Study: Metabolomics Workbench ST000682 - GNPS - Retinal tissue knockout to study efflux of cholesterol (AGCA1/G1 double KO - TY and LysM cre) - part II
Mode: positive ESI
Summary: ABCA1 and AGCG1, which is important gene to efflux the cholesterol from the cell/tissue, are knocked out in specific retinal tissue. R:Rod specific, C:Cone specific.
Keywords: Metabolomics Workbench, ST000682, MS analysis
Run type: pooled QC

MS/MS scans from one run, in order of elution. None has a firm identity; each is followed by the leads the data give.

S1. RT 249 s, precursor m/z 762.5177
  179.106(56) C11H15O2+
  184.073(21)
  219.174(999) C15H23O+
  220.178(511) C8H22N5O2+
  689.394(41)
  745.463(151)
  757.430(675)
  757.554(33)
Interpretation: Best ion formula, uncertain: C44H68N5O6+. This ion alone may not settle the call.

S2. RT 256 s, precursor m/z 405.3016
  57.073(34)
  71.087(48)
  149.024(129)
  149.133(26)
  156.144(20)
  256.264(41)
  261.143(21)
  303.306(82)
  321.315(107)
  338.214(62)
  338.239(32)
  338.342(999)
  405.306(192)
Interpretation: Best ion formula, uncertain: C25H41O4+. A better scan would help confirm this. Some main peaks are unassigned, so the spectrum may be mixed.

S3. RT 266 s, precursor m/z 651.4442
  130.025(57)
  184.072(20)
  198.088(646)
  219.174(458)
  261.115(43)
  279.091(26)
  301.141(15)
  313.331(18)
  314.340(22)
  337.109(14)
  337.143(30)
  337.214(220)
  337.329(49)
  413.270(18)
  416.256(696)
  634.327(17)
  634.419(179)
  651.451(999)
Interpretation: Neutral losses: NH3 to 634.419. Candidate ion formulas, none certain: C36H60N4NaO5+ (96% of fragment height). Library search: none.

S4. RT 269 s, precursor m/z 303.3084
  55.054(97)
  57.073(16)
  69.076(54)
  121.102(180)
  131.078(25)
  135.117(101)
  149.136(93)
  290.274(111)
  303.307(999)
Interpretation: Small ions: 55.054 C4H7+. No confident formula. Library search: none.

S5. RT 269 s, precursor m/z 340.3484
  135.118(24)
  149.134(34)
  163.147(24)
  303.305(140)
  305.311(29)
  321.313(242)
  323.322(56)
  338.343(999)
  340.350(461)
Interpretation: Ion formula C22H44NO+; adduct and structure open. What was isolated is the M+2 isotope of that ion.

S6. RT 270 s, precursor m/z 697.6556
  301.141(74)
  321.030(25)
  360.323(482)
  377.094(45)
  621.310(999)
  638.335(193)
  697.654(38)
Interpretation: Best ion formula, uncertain: C44H86N2NaO2+. A better scan would help confirm this. Some main peaks are unassigned, so the spectrum may be mixed.

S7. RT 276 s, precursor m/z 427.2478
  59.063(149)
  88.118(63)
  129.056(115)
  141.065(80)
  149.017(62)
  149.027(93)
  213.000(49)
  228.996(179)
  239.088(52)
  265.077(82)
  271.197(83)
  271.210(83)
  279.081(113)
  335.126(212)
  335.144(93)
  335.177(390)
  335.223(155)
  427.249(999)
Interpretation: Small ions: 141.065 C6H9N2O2+, 129.056 C6H9O3+. No confident formula. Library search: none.

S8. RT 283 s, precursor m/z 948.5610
  385.275(146)
  387.293(152)
  621.304(36)
  621.330(41)
  671.504(999)
  695.508(84) C40H71O9+
  697.531(23)
  709.418(627)
  711.431(87)
  717.378(31)
  734.569(118)
  736.442(76)
  736.472(25)
  833.538(26)
  869.558(29)
  886.528(226)
  931.532(223) C51H80O13P+
  948.562(280) precursor
Interpretation: Best ion formula, uncertain: C51H83NO13P+.

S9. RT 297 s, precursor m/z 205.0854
  57.077(49)
  121.029(143) C7H5O2+
  131.961(103)
  137.110(55)
  149.023(999) C8H5O3+
  149.971(180)
  172.988(225)
  173.001(34)
  190.997(71)
  196.143(206)
Interpretation: Best ion formula, uncertain: C12H13O3+. Possibly formed in the source.

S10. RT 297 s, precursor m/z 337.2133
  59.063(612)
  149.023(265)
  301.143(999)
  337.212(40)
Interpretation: Likely metal adduct ion.

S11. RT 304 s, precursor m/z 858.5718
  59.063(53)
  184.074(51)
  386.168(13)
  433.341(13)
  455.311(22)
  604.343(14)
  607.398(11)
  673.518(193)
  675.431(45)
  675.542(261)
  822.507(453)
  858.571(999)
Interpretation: Best ion formula, uncertain: C50H76N5O7+. This ion alone may not settle the call.

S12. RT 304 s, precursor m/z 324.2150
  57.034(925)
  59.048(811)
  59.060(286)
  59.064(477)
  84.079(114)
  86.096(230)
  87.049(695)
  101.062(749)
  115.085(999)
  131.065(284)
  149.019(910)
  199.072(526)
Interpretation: Small ions: 86.096 C5H12N+, 59.060 C2H7N2+, 57.034 C3H5O+. Often a marker: 86.096 (leucine or isoleucine immonium); isomers are possible. No confident formula. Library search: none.

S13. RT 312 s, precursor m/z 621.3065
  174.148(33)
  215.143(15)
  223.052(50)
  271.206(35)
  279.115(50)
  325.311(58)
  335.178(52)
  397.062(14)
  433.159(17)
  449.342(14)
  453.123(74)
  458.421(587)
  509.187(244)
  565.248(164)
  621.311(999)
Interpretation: Best ion formula, uncertain: C33H51O7P2+.

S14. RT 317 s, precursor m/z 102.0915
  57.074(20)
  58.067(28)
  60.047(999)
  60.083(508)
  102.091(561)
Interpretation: Best ion formula, uncertain: C5H12NO+.

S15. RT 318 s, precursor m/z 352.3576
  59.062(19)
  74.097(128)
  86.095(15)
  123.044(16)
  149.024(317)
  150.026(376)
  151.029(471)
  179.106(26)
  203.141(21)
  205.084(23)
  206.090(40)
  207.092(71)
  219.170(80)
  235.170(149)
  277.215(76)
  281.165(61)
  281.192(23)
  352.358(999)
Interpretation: Best ion formula, uncertain: C23H46NO+. A better scan would help confirm this. Some main peaks are unassigned, so the spectrum may be mixed.

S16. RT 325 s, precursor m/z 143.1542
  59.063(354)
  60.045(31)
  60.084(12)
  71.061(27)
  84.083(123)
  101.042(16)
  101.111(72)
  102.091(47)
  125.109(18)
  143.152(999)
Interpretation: Small ions: 71.061 C3H7N2+. No confident formula. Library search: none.

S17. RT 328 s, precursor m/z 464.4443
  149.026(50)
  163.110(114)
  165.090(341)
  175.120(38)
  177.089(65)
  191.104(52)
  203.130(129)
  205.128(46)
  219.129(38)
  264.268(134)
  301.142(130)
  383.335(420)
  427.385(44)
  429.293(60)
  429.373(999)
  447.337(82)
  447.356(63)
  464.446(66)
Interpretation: Best ion formula, uncertain: C30H58NO2+. Possibly formed in the source. Some main peaks are unassigned, so the spectrum may be mixed.

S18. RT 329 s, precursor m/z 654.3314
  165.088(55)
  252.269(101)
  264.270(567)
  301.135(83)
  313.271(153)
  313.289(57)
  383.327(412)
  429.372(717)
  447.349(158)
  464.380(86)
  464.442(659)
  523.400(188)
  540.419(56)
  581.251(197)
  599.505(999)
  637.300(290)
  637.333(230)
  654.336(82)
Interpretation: Best ion formula, uncertain: C33H54NO8P2+. The call may need more than this one scan.

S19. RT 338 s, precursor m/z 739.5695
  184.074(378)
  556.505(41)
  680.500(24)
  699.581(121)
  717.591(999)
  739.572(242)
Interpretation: Best ion formula, uncertain: C40H81N2NaO6P+. Some main peaks are unassigned, so the spectrum may be mixed.

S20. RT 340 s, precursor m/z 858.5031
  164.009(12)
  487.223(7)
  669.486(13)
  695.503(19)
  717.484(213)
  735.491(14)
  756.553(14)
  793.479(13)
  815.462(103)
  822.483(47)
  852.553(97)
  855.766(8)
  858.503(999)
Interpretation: Best ion formula, uncertain: C49H74NNaO8P+.

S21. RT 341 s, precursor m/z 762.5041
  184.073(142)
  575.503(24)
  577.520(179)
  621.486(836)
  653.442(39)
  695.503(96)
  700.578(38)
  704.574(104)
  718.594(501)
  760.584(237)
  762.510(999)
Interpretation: Best ion formula, uncertain: C43H73NO8P+. A better scan would help confirm this.

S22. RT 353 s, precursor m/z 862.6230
  341.305(39)
  385.274(21)
  520.510(23)
  651.534(999) C43H71O4+
  677.550(251)
  836.548(20)
  844.613(23)
Interpretation: Best ion formula, uncertain: C46H88NO13+.

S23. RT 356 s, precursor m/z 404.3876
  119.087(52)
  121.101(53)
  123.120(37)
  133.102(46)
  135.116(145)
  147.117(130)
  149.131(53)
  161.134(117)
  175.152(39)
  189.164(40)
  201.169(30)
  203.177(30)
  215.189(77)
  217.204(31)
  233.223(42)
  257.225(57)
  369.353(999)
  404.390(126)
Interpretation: Neutral losses: H2O + NH3 to 369.353. Candidate ion formulas, none certain: C27H50NO+ (49% of fragment height). If right, neutral C27H49NO, [M+H]+. If C27H50NO+: peaks explained: 369.353 C27H45+, 189.164 C14H21+, 161.134 C12H17+, 147.117 C11H15+, 133.102 C10H13+, 121.101 C9H13+, 119.087 C9H11+. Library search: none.

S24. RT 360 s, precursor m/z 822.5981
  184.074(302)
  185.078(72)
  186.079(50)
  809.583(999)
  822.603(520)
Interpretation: Best ion formula, uncertain: C47H85NO8P+. A better scan would help confirm this. Some main peaks are unassigned, so the spectrum may be mixed.

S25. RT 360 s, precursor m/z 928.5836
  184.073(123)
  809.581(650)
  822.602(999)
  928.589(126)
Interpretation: Likely the lipid PC 46:12 (C54H84NO8P, [M+Na]+). This ion alone may not settle the call.
